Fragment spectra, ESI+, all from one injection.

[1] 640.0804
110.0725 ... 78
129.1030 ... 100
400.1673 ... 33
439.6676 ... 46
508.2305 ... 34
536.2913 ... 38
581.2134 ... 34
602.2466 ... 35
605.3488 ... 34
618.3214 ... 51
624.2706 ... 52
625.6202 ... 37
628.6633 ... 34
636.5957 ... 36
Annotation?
Low-mass fragments fit 129.1030 C6H13N2O+. No formula scored well. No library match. The spectrum may be mixed. Retention time: 5.6 min. CE 15.

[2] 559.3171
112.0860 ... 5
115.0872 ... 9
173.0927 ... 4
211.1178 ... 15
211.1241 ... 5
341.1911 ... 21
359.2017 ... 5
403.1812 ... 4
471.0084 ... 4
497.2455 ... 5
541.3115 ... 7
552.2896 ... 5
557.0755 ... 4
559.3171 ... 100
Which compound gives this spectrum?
Low-mass fragments fit 115.0872 C5H11N2O+. No formula scored well. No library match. Retention time: 5.7 min. CE 15.

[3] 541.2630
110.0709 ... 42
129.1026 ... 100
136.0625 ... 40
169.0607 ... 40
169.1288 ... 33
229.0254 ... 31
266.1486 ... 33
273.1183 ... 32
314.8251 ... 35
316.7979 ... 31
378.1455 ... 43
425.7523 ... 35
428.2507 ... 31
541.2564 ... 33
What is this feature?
Low-mass fragments fit 169.0607 C7H9N2O3+, 129.1026 C6H13N2O+, 110.0709 C5H8N3+. Possible markers: 110.0709 (histidine immonium). No formula scored well. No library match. The spectrum may be mixed. Retention time: 6.3 min. CE 15.

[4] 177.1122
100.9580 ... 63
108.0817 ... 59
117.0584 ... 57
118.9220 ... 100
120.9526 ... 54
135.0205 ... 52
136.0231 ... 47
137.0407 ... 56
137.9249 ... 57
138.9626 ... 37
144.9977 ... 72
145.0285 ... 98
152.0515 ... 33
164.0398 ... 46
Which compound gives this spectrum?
Low-mass fragments fit 108.0817 C7H10N+. No formula scored well. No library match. Retention time: 6.5 min. CE 15.

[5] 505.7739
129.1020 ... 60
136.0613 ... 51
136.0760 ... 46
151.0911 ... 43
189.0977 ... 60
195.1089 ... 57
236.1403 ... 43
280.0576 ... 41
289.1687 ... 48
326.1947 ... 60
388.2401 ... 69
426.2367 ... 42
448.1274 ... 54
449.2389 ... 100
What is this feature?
Likely multiply charged ion. This ion alone may not settle the call. Confidence 0.90. The spectrum may be mixed. Retention time: 6.7 min. CE 15.

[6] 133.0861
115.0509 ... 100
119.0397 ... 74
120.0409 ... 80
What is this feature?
Ion formula probably C6H13O3+. Possibly formed in the source. Some main peaks are unassigned, so the spectrum may be mixed. Retention time: 7.0 min. CE 15.

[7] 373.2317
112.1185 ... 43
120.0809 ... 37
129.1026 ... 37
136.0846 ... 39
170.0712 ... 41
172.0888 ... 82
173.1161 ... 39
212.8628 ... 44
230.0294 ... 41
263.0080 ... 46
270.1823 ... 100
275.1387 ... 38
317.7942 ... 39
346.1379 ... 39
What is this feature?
Low-mass fragments fit 170.0712 C10H8N3+, 129.1026 C6H13N2O+, 120.0809 C8H10N+. Possible markers: 120.0809 (phenylalanine immonium). No formula scored well. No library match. Retention time: 7.1 min. CE 15.

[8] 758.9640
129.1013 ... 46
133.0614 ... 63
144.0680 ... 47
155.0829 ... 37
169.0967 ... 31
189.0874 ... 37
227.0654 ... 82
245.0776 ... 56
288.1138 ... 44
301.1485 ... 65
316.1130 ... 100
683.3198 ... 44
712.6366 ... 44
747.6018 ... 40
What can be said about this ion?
No formula scored well. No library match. The spectrum may be mixed. Retention time: 7.2 min. CE 15.

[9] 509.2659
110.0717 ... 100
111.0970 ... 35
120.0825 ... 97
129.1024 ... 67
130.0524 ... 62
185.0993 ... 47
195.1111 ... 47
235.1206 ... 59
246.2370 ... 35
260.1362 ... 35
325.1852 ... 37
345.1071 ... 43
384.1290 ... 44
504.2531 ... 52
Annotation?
Low-mass fragments fit 129.1024 C6H13N2O+. No formula scored well. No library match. The spectrum may be mixed. Retention time: 7.3 min. CE 15.

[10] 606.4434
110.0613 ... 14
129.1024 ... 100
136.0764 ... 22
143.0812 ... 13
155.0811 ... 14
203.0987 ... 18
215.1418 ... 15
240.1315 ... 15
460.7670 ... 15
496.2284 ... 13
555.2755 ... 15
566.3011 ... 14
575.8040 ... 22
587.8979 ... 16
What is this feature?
Low-mass fragments fit 143.0812 C6H11N2O2+, 136.0764 C8H10NO+, 129.1024 C6H13N2O+. Possible markers: 136.0764 (tyrosine immonium). No formula scored well. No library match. The spectrum may be mixed. Retention time: 7.5 min. CE 15.

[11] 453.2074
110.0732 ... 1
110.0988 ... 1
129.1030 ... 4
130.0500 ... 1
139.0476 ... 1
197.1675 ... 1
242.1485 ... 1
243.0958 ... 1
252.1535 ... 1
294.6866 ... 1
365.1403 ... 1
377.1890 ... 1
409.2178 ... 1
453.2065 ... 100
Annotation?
Losses from the precursor: C12H20O10 to 129.1030. Low-mass fragments fit 130.0500 C5H8NO3+, 129.1030 C6H13N2O+. No formula scored well. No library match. Retention time: 7.6 min. CE 15.

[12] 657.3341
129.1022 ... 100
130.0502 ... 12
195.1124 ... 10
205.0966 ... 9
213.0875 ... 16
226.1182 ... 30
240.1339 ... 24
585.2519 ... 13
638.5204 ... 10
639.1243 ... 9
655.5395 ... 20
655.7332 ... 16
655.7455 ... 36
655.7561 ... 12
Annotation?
Low-mass fragments fit 130.0502 C5H8NO3+, 129.1022 C6H13N2O+. No formula scored well. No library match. The spectrum may be mixed. Retention time: 7.8 min. CE 15.

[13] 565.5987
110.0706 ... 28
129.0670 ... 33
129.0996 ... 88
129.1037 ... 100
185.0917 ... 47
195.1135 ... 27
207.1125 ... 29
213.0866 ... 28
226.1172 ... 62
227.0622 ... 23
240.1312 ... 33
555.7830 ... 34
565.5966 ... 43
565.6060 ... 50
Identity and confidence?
Likely multiply charged ion. This ion alone may not settle the call. Confidence 0.90. The spectrum may be mixed. Retention time: 8.0 min. CE 15.

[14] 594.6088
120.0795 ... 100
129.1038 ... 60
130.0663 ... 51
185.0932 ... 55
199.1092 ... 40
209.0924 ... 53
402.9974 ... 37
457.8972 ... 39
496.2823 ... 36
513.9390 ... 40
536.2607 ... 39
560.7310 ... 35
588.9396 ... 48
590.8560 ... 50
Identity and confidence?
No formula scored well. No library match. The spectrum may be mixed. Retention time: 8.1 min. CE 15.

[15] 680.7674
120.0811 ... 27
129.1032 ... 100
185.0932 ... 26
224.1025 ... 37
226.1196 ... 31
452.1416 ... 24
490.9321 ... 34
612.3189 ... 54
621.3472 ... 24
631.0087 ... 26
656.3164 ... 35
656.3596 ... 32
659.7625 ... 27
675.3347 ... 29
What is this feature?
Low-mass fragments fit 120.0811 C8H10N+. Possible markers: 120.0811 (phenylalanine immonium). No formula scored well. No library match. The spectrum may be mixed. Retention time: 8.2 min. CE 15.

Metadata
Mass spectrometer: Waters SYNAPT G2-S
